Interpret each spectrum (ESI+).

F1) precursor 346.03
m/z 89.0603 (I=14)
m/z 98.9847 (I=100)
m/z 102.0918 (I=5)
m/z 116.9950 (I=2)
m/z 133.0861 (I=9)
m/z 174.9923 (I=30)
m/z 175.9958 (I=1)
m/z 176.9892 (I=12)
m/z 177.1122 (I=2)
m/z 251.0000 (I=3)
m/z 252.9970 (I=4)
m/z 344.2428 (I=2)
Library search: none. Formula: undetermined. Fragments with one fitting formula: 102.0918 C5H12NO+, 89.0603 C4H9O2+. Elutes at 3.9 min.

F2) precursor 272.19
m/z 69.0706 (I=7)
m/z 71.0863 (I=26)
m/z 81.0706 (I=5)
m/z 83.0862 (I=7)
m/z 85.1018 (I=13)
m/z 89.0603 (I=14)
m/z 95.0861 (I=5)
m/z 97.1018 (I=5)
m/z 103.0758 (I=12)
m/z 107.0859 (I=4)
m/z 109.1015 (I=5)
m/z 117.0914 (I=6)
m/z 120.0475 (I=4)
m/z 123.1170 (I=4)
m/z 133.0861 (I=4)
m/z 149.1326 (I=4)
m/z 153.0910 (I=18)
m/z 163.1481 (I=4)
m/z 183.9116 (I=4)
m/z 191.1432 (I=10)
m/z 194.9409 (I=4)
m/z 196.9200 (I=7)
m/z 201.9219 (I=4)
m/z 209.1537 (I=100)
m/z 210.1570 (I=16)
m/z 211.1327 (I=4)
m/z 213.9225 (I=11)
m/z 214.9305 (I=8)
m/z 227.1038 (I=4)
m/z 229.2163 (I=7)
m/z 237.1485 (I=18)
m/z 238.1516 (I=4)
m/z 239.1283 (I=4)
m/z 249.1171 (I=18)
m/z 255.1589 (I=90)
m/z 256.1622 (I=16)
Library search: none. Formula: undetermined. Fragments with one fitting formula: 109.1015 C8H13+, 85.1018 C6H13+, 83.0862 C6H11+, 71.0863 C5H11+, 69.0706 C5H9+. Elutes at 3.9 min.

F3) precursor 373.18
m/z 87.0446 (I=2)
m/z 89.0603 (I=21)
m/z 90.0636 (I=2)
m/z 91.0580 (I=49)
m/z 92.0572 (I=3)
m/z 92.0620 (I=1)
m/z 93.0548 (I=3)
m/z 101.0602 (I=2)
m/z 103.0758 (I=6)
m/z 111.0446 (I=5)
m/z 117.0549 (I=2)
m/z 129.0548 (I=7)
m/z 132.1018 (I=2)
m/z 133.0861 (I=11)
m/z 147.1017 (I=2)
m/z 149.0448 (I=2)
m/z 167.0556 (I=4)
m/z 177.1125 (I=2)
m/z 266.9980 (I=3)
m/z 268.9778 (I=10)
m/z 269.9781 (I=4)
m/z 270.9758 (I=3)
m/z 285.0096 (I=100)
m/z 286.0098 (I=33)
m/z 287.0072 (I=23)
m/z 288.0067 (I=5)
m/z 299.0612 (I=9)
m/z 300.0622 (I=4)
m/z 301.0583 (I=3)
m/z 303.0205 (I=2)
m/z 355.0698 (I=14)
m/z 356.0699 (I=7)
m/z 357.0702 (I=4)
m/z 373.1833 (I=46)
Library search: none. Formula: undetermined. Fragments with one fitting formula: 111.0446 C6H7O2+, 103.0758 C5H11O2+, 89.0603 C4H9O2+. Elutes at 3.9 min.

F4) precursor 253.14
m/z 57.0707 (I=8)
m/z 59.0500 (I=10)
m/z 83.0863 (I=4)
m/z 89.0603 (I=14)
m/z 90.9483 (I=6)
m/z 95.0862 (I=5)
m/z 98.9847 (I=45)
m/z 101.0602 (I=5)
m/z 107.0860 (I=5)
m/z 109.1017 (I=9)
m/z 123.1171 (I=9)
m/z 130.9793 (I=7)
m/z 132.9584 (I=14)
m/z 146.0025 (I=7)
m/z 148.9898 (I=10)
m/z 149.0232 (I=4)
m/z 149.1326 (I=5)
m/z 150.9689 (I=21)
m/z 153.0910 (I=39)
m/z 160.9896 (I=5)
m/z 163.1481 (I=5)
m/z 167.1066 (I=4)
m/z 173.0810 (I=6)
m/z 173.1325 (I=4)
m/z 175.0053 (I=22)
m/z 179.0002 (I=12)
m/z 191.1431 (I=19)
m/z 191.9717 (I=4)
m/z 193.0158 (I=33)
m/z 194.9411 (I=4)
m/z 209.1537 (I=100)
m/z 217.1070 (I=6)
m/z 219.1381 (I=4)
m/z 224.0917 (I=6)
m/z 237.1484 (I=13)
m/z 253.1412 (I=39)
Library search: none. Formula: undetermined. Fragments with one fitting formula: 123.1171 C9H15+, 109.1017 C8H13+, 101.0602 C5H9O2+, 89.0603 C4H9O2+, 59.0500 C3H7O+, 57.0707 C4H9+. Elutes at 3.9 min.

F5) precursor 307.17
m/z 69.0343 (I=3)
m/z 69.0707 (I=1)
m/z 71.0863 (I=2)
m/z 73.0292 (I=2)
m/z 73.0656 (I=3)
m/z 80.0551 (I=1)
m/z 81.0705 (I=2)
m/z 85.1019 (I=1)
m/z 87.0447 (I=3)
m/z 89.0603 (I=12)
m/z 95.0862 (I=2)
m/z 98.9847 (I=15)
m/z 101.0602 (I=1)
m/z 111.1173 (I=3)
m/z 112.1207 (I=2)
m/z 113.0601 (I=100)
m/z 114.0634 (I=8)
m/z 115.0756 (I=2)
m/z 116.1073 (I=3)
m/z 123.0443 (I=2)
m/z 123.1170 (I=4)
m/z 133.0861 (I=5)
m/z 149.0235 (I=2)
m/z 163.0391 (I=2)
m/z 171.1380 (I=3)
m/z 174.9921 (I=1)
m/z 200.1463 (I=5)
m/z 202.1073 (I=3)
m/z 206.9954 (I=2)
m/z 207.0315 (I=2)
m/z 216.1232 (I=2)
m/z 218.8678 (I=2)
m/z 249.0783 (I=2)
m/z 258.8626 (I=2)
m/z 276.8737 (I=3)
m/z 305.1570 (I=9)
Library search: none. Formula: undetermined. Fragments with one fitting formula: 113.0601 C6H9O2+, 89.0603 C4H9O2+. Elutes at 3.9 min.

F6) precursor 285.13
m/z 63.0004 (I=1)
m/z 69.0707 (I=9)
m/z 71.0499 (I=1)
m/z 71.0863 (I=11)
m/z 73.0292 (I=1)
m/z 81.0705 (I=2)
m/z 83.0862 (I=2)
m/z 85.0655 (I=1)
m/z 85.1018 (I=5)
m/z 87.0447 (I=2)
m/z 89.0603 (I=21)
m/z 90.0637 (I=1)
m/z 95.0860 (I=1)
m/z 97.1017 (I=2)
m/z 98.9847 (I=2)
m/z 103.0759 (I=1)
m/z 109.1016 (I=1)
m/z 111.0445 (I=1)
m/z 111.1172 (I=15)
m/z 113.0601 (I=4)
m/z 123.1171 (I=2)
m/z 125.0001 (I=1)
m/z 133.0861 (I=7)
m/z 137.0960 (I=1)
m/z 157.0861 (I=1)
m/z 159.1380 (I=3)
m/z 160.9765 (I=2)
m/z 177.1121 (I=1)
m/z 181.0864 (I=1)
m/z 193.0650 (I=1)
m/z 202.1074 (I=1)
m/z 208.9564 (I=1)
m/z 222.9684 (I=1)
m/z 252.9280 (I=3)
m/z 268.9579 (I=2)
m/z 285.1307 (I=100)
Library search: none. Formula: undetermined. Fragments with one fitting formula: 123.1171 C9H15+, 113.0601 C6H9O2+, 111.1172 C8H15+, 109.1016 C8H13+, 103.0759 C5H11O2+, 97.1017 C7H13+, 95.0860 C7H11+, 89.0603 C4H9O2+, 87.0447 C4H7O2+, 85.1018 C6H13+, 83.0862 C6H11+, 81.0705 C6H9+, 73.0292 C3H5O2+, 71.0863 C5H11+, 69.0707 C5H9+. Elutes at 3.9 min.

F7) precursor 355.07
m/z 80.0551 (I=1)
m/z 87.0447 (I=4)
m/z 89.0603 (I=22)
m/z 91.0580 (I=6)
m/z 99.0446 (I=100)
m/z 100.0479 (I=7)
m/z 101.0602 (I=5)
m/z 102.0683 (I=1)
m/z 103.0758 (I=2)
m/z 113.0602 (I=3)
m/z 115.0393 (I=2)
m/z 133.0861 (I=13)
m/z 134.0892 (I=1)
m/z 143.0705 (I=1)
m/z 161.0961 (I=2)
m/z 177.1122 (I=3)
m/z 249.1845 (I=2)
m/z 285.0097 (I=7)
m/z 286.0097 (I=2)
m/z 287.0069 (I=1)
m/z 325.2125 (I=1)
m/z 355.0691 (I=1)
Reads as siloxane background ion. A better scan would help confirm this. Confidence 0.93. Elutes at 3.9 min.

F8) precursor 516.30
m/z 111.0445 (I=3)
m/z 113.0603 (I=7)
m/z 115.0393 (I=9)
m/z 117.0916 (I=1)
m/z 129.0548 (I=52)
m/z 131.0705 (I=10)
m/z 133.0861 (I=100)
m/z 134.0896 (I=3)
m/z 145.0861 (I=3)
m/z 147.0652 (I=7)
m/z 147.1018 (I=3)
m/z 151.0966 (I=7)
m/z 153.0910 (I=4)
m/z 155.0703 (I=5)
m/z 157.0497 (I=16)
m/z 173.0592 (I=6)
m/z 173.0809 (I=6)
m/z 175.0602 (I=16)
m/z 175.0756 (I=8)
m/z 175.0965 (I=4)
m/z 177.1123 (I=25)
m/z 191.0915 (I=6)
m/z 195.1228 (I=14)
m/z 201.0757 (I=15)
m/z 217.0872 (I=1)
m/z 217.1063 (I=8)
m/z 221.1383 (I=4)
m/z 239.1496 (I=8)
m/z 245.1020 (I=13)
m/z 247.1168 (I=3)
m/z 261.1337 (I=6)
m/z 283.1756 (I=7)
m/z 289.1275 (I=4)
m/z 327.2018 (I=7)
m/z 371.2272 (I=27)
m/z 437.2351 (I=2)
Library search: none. Formula: undetermined. Fragments with one fitting formula: 115.0393 C5H7O3+, 113.0603 C6H9O2+. Elutes at 3.9 min.

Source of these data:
Organism: Theonella swinhoei
Mass spectrometer: Q Exactive
Preparation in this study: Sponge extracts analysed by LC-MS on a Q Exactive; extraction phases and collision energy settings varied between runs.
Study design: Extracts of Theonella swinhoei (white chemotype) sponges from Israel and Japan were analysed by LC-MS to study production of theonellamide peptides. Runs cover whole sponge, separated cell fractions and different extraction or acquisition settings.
Dataset: Theonella swinhoei (white chemotype)
